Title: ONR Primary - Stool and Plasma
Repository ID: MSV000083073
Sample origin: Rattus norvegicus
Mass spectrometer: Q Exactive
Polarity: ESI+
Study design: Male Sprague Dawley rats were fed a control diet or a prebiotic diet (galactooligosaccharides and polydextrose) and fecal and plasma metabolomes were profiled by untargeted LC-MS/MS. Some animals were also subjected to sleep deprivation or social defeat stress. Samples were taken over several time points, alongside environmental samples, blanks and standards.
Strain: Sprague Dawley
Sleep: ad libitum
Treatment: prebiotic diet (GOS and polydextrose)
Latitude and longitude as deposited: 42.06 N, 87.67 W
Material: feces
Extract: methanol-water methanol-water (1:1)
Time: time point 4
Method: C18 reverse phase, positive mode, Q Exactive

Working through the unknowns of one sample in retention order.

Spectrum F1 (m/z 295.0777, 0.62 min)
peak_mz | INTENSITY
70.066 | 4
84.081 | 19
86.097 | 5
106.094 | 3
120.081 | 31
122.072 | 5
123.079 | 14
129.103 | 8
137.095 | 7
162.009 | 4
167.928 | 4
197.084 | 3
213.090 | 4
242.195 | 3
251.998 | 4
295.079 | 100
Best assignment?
Tentative composition C10H19N2O4S2+. Another ion of the same compound would help confirm this. (p = 0.63).
Assigned peaks: 295.079 C10H19N2O4S2+ (precursor); 197.084 C7H17O4S+; 129.103 C6H13N2O+; 122.072 C8H10O+•; 120.081 C8H10N+; 86.097 C5H12N+; 84.081 C5H10N+; 70.066 C4H8N+

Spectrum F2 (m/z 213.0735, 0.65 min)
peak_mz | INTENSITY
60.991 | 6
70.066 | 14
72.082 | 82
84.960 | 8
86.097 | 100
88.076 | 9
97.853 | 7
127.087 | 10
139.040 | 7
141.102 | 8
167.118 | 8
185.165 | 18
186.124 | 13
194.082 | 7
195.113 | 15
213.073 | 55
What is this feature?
No confident match or formula.

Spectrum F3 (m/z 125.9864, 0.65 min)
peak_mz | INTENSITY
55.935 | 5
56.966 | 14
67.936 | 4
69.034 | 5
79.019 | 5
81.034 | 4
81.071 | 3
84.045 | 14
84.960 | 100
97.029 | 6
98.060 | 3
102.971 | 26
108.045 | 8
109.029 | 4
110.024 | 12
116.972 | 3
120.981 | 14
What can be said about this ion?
Probably not a sample metabolite as such: calcium adduct ion, CaC3H4NO2+. (p = 0.65)
